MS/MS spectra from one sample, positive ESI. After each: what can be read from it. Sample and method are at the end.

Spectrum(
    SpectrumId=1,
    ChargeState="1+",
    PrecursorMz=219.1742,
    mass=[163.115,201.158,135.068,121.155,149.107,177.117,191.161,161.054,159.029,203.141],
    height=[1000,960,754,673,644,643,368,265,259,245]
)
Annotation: Ion formula probably C15H23O+. This scan alone may not settle the call. Much of the strong signal is not assigned to this ion. Eluted at 42.6 min.

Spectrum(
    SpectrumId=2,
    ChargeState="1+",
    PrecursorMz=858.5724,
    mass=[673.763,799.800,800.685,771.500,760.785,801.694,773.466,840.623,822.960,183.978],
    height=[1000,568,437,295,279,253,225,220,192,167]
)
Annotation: Ion formula probably C48H81N3O8P+. This ion alone may not settle the call. Much of the strong signal is not assigned to this ion. Eluted at 42.7 min.

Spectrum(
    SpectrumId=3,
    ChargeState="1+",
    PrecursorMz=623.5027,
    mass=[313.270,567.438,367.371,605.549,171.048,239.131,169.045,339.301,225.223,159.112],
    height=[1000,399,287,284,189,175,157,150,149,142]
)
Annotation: Ion formula C41H67O4+; adduct and structure open. This scan alone may not settle the call. Much of the strong signal is not assigned to this ion. Eluted at 42.7 min.

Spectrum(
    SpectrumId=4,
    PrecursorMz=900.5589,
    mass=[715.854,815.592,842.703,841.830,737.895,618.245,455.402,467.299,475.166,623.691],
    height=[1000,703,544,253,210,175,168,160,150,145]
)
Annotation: Ion formula probably C47H83NO13P+. This ion alone may not settle the call. Much of the strong signal is not assigned to this ion. Eluted at 42.8 min.

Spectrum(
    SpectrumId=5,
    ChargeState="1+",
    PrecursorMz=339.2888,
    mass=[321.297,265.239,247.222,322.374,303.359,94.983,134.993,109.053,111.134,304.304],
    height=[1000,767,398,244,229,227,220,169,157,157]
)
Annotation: Ion formula C21H39O3+; adduct and structure open. This scan alone may not settle the call. Much of the strong signal is not assigned to this ion. Eluted at 42.8 min.

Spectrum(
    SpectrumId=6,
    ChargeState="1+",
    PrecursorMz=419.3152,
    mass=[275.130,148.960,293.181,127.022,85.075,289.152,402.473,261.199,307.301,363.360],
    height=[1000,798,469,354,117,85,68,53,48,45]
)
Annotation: Ion formula C26H43O4+; adduct and structure open. This scan alone may not settle the call. Much of the strong signal is not assigned to this ion. Eluted at 42.8 min.

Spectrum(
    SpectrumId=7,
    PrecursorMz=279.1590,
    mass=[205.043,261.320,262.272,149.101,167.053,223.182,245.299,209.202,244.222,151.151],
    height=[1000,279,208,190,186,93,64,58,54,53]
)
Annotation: Ion formula probably C16H23O4+. This scan alone may not settle the call. Much of the strong signal is not assigned to this ion. Eluted at 42.8 min.

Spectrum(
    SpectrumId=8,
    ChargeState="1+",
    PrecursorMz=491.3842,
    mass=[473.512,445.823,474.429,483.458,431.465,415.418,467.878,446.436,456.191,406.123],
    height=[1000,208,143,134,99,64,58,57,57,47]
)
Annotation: Ion formula probably C29H51N2O4+. This scan alone may not settle the call. Eluted at 43.0 min.

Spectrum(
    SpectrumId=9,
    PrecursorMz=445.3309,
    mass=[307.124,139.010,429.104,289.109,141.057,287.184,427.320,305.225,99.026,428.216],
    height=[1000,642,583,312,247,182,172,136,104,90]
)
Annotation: Ion formula probably C28H45O4+. This scan alone may not settle the call. Much of the strong signal is not assigned to this ion. Eluted at 43.1 min.

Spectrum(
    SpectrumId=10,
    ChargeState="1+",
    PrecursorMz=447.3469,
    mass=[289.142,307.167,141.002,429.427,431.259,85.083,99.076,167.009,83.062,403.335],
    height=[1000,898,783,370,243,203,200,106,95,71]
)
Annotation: Ion formula probably C28H47O4+. This scan alone may not settle the call. Much of the strong signal is not assigned to this ion. Eluted at 43.1 min.

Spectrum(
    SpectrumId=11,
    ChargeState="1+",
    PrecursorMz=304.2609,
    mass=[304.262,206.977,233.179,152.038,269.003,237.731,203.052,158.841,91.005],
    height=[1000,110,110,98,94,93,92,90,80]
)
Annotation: Ion formula C18H35NNaO+; adduct and structure open. This ion alone may not settle the call. Eluted at 43.1 min.

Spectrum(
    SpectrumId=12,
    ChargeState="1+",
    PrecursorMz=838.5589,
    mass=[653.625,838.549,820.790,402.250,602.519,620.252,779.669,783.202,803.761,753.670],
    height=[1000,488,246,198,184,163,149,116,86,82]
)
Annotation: Ion formula probably C46H81NO10P+. Eluted at 43.2 min.
Fragment ions: m/z 402.250 C20H36NO7+; m/z 653.625 C45H81O2+

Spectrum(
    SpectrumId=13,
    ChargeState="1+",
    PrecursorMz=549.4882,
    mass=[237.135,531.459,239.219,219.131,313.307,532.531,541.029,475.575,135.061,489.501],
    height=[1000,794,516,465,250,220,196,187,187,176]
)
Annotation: Ion formula C35H65O4+; adduct and structure open. This scan alone may not settle the call. Eluted at 43.2 min.

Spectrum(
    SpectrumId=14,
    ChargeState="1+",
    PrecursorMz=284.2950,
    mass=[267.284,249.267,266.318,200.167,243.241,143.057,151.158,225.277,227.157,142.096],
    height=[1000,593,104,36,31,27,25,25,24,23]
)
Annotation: Ion formula probably C18H38NO+. Much of the strong signal is not assigned to this ion. Eluted at 43.5 min.

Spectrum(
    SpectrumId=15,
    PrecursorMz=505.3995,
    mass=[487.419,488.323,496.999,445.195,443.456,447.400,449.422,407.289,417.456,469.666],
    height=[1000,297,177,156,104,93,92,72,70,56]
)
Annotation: Ion formula probably C30H53N2O4+. This scan alone may not settle the call. Eluted at 43.6 min.

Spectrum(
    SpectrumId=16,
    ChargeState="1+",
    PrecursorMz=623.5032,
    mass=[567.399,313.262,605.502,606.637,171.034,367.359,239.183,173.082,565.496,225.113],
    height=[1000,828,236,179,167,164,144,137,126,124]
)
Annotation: Ion formula C41H67O4+; adduct and structure open. This scan alone may not settle the call. Much of the strong signal is not assigned to this ion. Eluted at 43.7 min.

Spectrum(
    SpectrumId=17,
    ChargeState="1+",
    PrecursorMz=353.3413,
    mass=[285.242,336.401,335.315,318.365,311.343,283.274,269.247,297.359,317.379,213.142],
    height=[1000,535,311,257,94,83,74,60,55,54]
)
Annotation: Ion formula C23H45O2+; adduct and structure open. This scan alone may not settle the call. Much of the strong signal is not assigned to this ion. Eluted at 43.7 min.

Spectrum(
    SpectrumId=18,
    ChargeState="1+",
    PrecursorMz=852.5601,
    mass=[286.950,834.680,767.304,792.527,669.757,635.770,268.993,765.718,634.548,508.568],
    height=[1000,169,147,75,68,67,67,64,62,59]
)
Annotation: Ion formula probably C43H83NO13P+. This ion alone may not settle the call. Much of the strong signal is not assigned to this ion. Eluted at 43.8 min.

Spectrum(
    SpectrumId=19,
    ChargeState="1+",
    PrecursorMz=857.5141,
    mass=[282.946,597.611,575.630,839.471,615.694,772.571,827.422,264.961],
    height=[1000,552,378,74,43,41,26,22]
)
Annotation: Tentatively the lipid PI 34:2 (C43H79O13P, [M+Na]+). This scan alone may not settle the call. Confidence 0.69. Eluted at 43.9 min.
Fragment ions: m/z 282.946 C4H5NaO11P+

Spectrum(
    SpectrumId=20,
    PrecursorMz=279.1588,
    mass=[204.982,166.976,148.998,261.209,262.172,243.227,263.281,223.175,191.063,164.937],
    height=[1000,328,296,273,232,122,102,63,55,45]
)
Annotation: Ion formula C16H23O4+; adduct and structure open. This scan alone may not settle the call. Much of the strong signal is not assigned to this ion. Eluted at 43.9 min.

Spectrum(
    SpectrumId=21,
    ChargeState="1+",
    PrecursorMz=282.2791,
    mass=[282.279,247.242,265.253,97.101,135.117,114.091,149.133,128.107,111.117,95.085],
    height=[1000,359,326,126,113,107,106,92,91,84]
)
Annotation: Tentatively the lipid FA 18:1 amide (C18H35NO, [M+H]+). Confidence 0.61. Eluted at 43.9 min.
Fragment ions: m/z 95.085 C7H11+; m/z 97.101 C7H13+; m/z 111.117 C8H15+; m/z 114.091 C6H12NO+; m/z 128.107 C7H14NO+; m/z 135.117 C10H15+; m/z 149.133 C11H17+; m/z 247.242 C18H31+; m/z 265.253 C18H33O+; m/z 282.279 precursor

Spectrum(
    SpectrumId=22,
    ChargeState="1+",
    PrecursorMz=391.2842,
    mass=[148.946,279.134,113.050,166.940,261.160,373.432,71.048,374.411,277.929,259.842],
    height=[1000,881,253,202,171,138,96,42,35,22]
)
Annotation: Ion formula probably C24H39O4+. This scan alone may not settle the call. Much of the strong signal is not assigned to this ion. Eluted at 44.0 min.

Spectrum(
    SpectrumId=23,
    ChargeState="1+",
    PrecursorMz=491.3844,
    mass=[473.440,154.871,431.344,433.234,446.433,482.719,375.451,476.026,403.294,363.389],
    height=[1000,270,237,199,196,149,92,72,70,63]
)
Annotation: Ion formula probably C29H51N2O4+. This scan alone may not settle the call. Much of the strong signal is not assigned to this ion. Eluted at 44.0 min.

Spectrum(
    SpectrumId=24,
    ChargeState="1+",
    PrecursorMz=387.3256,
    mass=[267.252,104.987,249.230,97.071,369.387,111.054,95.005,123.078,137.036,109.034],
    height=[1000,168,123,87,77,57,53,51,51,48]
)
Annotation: Ion formula C26H43O2+; adduct and structure open. This scan alone may not settle the call. Much of the strong signal is not assigned to this ion. Eluted at 44.0 min.

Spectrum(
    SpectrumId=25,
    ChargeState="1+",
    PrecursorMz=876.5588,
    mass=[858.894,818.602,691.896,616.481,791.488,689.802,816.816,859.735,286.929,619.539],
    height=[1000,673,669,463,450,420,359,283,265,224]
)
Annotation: Ion formula probably C45H83NO13P+. Much of the strong signal is not assigned to this ion. Eluted at 44.1 min.

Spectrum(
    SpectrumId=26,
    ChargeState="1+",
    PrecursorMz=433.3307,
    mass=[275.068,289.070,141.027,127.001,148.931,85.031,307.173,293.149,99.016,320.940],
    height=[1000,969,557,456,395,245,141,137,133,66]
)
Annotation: Ion formula probably C27H45O4+. This scan alone may not settle the call. Much of the strong signal is not assigned to this ion. Eluted at 44.2 min.

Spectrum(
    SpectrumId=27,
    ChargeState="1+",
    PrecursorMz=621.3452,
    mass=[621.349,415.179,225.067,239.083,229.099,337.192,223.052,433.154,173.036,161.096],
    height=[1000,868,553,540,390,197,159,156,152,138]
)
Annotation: Candidate ion formulas, none certain: C34H55O6P2+ 0.44. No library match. Eluted at 44.3 min.

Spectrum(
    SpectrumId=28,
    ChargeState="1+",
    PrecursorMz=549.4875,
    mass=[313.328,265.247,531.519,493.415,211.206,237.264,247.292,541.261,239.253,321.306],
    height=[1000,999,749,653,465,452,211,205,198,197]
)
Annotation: Ion formula C35H65O4+; adduct and structure open. This scan alone may not settle the call. Eluted at 44.5 min.

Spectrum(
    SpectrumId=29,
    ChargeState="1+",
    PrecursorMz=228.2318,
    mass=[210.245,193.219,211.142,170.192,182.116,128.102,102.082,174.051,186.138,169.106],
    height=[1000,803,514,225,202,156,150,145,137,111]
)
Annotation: Ion formula probably C14H30NO+. This scan alone may not settle the call. Eluted at 44.7 min.

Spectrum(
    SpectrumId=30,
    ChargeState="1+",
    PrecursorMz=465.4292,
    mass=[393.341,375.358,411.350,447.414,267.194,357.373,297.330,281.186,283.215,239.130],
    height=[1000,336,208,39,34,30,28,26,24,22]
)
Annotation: Ion formula probably C30H57O3+. This ion alone may not settle the call. Much of the strong signal is not assigned to this ion. Eluted at 44.7 min.

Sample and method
Species: Homo sapiens
MS platform: LTQ Orbitrap Velos
Study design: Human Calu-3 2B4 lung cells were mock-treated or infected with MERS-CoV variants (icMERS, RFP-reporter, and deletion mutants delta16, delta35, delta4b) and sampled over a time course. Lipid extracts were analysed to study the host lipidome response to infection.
Material: Calu-3 2B4 cells
Time: 7 hours
Treatment: MERS-CoV delta35 mutant infection
Method: lipidomics, positive mode
Project: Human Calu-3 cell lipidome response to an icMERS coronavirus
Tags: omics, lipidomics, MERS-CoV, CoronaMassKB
